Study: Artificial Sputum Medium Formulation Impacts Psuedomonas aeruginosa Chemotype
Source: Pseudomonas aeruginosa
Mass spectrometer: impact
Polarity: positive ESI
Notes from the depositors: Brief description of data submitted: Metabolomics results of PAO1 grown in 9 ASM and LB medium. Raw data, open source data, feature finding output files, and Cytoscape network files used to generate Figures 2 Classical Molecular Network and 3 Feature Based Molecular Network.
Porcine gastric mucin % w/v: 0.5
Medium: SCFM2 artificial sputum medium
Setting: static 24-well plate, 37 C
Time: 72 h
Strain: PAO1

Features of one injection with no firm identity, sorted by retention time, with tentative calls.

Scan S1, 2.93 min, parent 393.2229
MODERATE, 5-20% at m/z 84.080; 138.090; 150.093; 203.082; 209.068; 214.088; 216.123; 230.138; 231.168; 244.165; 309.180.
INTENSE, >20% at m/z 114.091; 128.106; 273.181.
Fragments with one fitting formula: 114.091 C6H12NO+, 84.080 C5H10N+.

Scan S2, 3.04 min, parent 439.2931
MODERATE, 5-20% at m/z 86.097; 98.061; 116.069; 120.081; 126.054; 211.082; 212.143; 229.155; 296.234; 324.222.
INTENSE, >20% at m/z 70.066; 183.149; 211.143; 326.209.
Ion formula probably C27H39N2O3+. Estimated probability 0.52.
Peaks:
- 326.209 C21H28NO2+
- 229.155 C11H21N2O3+
- 212.143 C15H18N+
- 211.143 C11H19N2O2+
- 183.149 C10H19N2O+
- 126.054 C6H8NO2+
- 120.081 C8H10N+
- 70.066 C4H8N+

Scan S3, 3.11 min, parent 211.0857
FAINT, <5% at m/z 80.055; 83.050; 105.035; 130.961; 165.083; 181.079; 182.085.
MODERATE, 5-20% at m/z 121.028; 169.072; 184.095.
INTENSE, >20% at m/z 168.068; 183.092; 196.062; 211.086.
The ion is C13H11N2O+. A better scan would help confirm this. Estimated probability 0.98.
Peaks:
- 211.086 precursor
- 196.062 C12H8N2O+•
- 183.092 C12H11N2+ (loss of CO)
- 168.068 C11H8N2+•
